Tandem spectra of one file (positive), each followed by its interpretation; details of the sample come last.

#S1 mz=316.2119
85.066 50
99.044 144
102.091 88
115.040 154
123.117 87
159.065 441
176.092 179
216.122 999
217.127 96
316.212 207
[M+H]+ of C16H29NO5; best candidate, uncertain: COC(=O)CCC(=O)OCCN1C(C)(C)CC(O)CC1(C)C. (p = 0.64). RT 1.5 min.
Annotated peaks: 99.044 = C5H7O2+ | 102.091 = C5H12NO+ | 115.040 = C5H7O3+ | 123.117 = C9H15+ | 159.065 = C7H11O4+ | 176.092 = C7H14NO4+ | 216.122 = C10H18NO4+ | 316.212 = C16H30NO5+ precursor
Candidates for C16H29NO5 [M+H]+, with the chance of each: COC(=O)CCC(=O)OCCN1C(C)(C)CC(O)CC1(C)C 0.64 | C=C(CC(=O)OC)OOCCN1C(C)(C)CC(O)CC1(C)C 0.06 | COC(=O)CCC(=O)OCCN1C(C)(C)CCC(O)C1(C)C 0.03 | none of these 0.27

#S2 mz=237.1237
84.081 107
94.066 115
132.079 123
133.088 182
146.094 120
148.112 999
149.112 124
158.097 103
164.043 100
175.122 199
C12H17N2O3+; most likely C12H16N2O3 as [M+H]+. No structure assigned. (p = 0.80). RT 0.7 min.
Annotated peaks: 84.081 = C5H10N+ | 94.066 = C6H8N+ | 132.079 = C9H10N+ | 148.112 = C10H14N+ | 158.097 = C11H12N+ | 175.122 = C11H15N2+

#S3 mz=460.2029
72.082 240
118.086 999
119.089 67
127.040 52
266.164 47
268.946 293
Small ions: 118.086 C5H12NO2+, 72.082 C4H10N+. RT 0.3 min.

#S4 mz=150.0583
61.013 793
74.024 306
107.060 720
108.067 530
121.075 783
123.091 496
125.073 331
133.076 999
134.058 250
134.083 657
The ion is C5H12NO2S+. Much of the strong signal is not assigned to this ion. RT 0.3 min.

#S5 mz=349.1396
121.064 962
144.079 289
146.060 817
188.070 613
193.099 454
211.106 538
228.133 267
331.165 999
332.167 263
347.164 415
C17H21N2O6+; most likely C17H20N2O6 as [M+H]+. No structure assigned. Class: Carboxylic acids and derivatives. (p = 0.81). RT 0.8 min.
Annotated peaks: 121.064 = C8H9O+ | 146.060 = C9H8NO+ | 188.070 = C11H10NO2+ | 211.106 = C10H15N2O3+
Candidates for C17H20N2O6 [M+H]+, with the chance of each: O=C(O)CCCC(NC(Cc1c[nH]c2ccccc12)C(=O)O)C(=O)O 0.26 | CC(=O)OC(C)C(NC(Cc1c[nH]c2ccccc12)C(=O)O)C(=O)O 0.06 | CC(O)(CC(=O)O)CC(=O)NC(Cc1c[nH]c2ccccc12)C(=O)O 0.05 | none of these 0.63

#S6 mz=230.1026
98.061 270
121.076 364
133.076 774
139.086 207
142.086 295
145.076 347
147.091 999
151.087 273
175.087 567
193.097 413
Best ion formula, uncertain: C10H16NO5+. This spectrum alone may not be enough to confirm it. Much of the strong signal is not assigned to this ion. RT 0.4 min.

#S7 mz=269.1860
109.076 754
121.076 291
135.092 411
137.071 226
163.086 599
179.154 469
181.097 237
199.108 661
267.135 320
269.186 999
Small ions: 109.076 C6H9N2+. Tentative formulas, best first: C14H25N2O3+ (64% of fragment height). RT 0.6 min.

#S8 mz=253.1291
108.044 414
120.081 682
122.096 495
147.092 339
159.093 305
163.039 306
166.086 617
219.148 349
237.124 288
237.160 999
C11H17N4O3+; most likely C11H16N4O3 as [M+H]+. No structure assigned. A better scan would help confirm this. (p = 0.75). RT 0.7 min.
Annotated peaks: 108.044 = C6H6NO+ | 120.081 = C8H10N+ | 122.096 = C8H12N+ | 147.092 = C9H11N2+ | 163.039 = C9H7O3+ | 166.086 = C9H12NO2+

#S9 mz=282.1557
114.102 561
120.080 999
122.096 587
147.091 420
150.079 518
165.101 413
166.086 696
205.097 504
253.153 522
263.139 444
Small ions: 147.091 C9H11N2+, 122.096 C8H12N+, 120.080 C8H10N+. Commonly read as 120.080 (phenylalanine immonium), though other structures fit. Tentative formulas, best first: C12H20N5O3+ (100% of fragment height). RT 0.5 min.

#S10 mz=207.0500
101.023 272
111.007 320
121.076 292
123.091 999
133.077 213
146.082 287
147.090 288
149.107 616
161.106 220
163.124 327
Best ion formula, uncertain: C7H11O7+. A better scan would help confirm this. Much of the strong signal is not assigned to this ion. RT 0.5 min.

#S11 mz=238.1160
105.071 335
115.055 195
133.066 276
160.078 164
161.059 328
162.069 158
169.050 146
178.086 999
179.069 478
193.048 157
Unassigned. RT 1.3 min.

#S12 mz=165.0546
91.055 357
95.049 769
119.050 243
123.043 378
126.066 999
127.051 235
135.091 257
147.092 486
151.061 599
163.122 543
Best ion formula, uncertain: C9H9O3+. Much of the strong signal is not assigned to this ion. RT 0.4 min.

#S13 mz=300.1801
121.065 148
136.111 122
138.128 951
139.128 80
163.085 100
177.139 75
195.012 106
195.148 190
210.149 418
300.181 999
Mass differences fit C6H10O5 to 138.128. Small ions: 138.128 C9H16N+, 136.111 C9H14N+. RT 1.2 min.

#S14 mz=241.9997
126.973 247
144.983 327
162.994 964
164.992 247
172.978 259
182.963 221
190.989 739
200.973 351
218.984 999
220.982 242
Reads as inorganic or metal-containing ion. (p = 0.80). RT 0.2 min.

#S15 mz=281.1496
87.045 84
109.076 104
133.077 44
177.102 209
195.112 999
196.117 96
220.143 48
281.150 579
Best ion formula, uncertain: C14H21N2O4+. (p = 0.65). RT 1.1 min.
Annotated peaks: 87.045 = C4H7O2+ | 109.076 = C6H9N2+ | 177.102 = C10H13N2O+ | 195.112 = C10H15N2O2+ | 281.150 = C14H21N2O4+ precursor

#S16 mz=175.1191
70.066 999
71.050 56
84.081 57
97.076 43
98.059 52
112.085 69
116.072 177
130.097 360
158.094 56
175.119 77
[M+H]+ of C6H14N4O2, probably Arginine, NC(N)=NCCCC(N)C(=O)O. Class: Carboxylic acids and derivatives. (p = 0.85). RT 0.3 min.
Annotated peaks: 70.066 = C4H8N+ | 71.050 = C4H7O+ | 84.081 = C5H10N+ | 97.076 = C5H9N2+ | 98.059 = C5H8NO+ | 130.097 = C5H12N3O+ | 175.119 = C6H15N4O2+ precursor
Candidates for C6H14N4O2 [M+H]+, with the chance of each: Arginine, NC(N)=NCCCC(N)C(=O)O 0.85 | none of these 0.15

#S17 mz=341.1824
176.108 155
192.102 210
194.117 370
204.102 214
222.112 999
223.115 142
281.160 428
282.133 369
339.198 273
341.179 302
Mass differences fit C2H4O2 to 281.160. RT 0.6 min.

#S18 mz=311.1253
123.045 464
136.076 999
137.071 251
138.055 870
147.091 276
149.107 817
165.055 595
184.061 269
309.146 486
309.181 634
Best ion formula, uncertain: C14H19N2O6+. A better scan would help confirm this. (p = 0.79). RT 0.6 min.
Annotated peaks: 123.045 = C7H7O2+ | 136.076 = C8H10NO+ | 137.071 = C7H9N2O+ | 138.055 = C7H8NO2+ | 147.091 = C9H11N2+ | 149.107 = C9H13N2+ | 165.055 = C9H9O3+ | 184.061 = C8H10NO4+

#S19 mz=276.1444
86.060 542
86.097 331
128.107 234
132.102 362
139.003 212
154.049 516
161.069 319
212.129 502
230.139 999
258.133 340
C12H22NO6+; most likely C12H21NO6 as [M+H]+. No structure assigned. (p = 0.74). RT 0.4 min.
Annotated peaks: 86.060 = C4H8NO+ | 86.097 = C5H12N+ | 128.107 = C7H14NO+ | 132.102 = C6H14NO2+ | 212.129 = C11H18NO3+ | 230.139 = C11H20NO4+ | 258.133 = C12H20NO5+

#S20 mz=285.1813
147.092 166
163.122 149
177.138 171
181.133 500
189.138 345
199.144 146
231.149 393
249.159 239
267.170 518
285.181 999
Mass differences fit H2O to 267.170, 2 H2O to 249.159, 3 H2O to 231.149. Tentative formulas, best first: C14H25N2O4+ (73% of fragment height). Top candidate: [M+H]+ of C14H24N2O4. Assuming C14H25N2O4+: fragment formulas: 267.170 C14H23N2O3+, 249.159 C14H21N2O2+, 231.149 C14H19N2O+, 199.144 C10H19N2O2+, 189.138 C12H17N2+, 181.133 C10H17N2O+, 177.138 C11H17N2+, 163.122 C10H15N2+, 147.092 C9H11N2+. RT 0.6 min.

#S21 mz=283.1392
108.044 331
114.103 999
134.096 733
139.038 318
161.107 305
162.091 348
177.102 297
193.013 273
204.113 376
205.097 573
C12H19N4O4+; most likely C12H18N4O4 as [M+H]+. No structure assigned. Class: Carboxylic acids and derivatives. A better scan would help confirm this. (p = 0.87). RT 0.4 min.
Annotated peaks: 108.044 = C6H6NO+ | 114.103 = C5H12N3+ | 134.096 = C9H12N+ | 139.038 = C7H7O3+ | 161.107 = C10H13N2+ | 162.091 = C10H12NO+ | 177.102 = C10H13N2O+ | 204.113 = C11H14N3O+ | 205.097 = C11H13N2O2+

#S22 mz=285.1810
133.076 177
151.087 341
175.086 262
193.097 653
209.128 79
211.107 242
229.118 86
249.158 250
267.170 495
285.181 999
Best ion formula, uncertain: C14H25N2O4+. (p = 0.70). RT 1.2 min.
Annotated peaks: 133.076 = C8H9N2+ | 151.087 = C8H11N2O+ | 209.128 = C11H17N2O2+ | 211.107 = C10H15N2O3+ | 229.118 = C10H17N2O4+ | 249.158 = C14H21N2O2+ | 267.170 = C14H23N2O3+ | 285.181 = C14H25N2O4+ precursor

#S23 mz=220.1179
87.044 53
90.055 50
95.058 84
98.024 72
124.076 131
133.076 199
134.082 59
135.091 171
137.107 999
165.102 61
The ion is C9H18NO5+. Much of the strong signal is not assigned to this ion. RT 0.6 min.

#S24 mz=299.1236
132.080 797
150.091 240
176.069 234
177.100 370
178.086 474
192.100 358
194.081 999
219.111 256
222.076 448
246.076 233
Best ion formula, uncertain: C13H19N2O6+. (p = 0.81). RT 0.9 min.
Annotated peaks: 132.080 = C9H10N+ | 150.091 = C9H12NO+ | 176.069 = C10H10NO2+ | 178.086 = C10H12NO2+ | 192.100 = C11H14NO2+ | 194.081 = C10H12NO3+ | 219.111 = C12H15N2O2+ | 222.076 = C11H12NO4+ | 246.076 = C13H12NO4+

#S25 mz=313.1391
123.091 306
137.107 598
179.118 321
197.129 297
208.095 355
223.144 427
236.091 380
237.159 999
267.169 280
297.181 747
C14H21N2O6+; most likely C14H20N2O6 as [M+H]+. No structure assigned. A better scan would help confirm this. (p = 0.70). RT 1.1 min.
Annotated peaks: 123.091 = C7H11N2+ | 137.107 = C8H13N2+ | 179.118 = C10H15N2O+ | 197.129 = C10H17N2O2+ | 208.095 = C11H14NO3+ | 223.144 = C12H19N2O2+ | 236.091 = C12H14NO4+

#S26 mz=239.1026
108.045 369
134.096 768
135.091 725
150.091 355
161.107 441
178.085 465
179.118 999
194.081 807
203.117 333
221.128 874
C11H15N2O4+; most likely C11H14N2O4 as [M+H]+. No structure assigned. (p = 0.73). RT 0.9 min.
Annotated peaks: 108.045 = C6H6NO+ | 134.096 = C9H12N+ | 135.091 = C8H11N2+ | 150.091 = C9H12NO+ | 161.107 = C10H13N2+ | 178.085 = C10H12NO2+ | 194.081 = C10H12NO3+

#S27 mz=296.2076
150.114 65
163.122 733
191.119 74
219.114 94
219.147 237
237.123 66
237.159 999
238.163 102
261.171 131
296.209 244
Mass differences fit H2O + NH3 to 261.171. Small ions: 163.122 C10H15N2+. Tentative formulas, best first: C14H26N5O2+ (73% of fragment height). RT 1.4 min.

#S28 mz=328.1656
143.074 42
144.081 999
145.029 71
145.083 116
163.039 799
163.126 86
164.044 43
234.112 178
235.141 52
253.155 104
C18H22N3O3+; most likely C18H21N3O3 as [M+H]+. No structure assigned. (p = 0.73). RT 1.2 min.
Annotated peaks: 144.081 = C10H10N+ | 145.029 = C9H5O2+ | 163.039 = C9H7O3+ | 234.112 = C13H16NO3+

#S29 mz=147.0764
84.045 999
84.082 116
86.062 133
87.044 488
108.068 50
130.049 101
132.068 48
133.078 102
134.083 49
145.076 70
C5H11N2O3+; most likely C5H10N2O3 as [M+H]+. No structure assigned. A better scan would help confirm this. (p = 0.76). RT 0.3 min.
Annotated peaks: 84.045 = C4H6NO+ | 87.044 = C4H7O2+ | 130.049 = C5H8NO3+
Candidates for C5H10N2O3 [M+H]+, with the chance of each: Glutamine, NC(=O)CCC(N)C(=O)O 0.20 | none of these 0.80

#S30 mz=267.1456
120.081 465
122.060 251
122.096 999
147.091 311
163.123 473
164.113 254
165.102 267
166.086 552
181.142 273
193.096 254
C12H19N4O3+; most likely C12H18N4O3 as [M+H]+. No structure assigned. (p = 0.77). RT 1.1 min.
Annotated peaks: 120.081 = C8H10N+ | 122.060 = C7H8NO+ | 122.096 = C8H12N+ | 147.091 = C9H11N2+ | 163.123 = C10H15N2+ | 165.102 = C9H13N2O+ | 166.086 = C9H12NO2+ | 193.096 = C10H13N2O2+

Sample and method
Organism: Solanum tuberosum
MS platform: maXis
Preparation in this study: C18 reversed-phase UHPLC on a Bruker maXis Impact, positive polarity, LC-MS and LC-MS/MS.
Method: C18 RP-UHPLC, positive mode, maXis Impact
Title: Food potato 2018
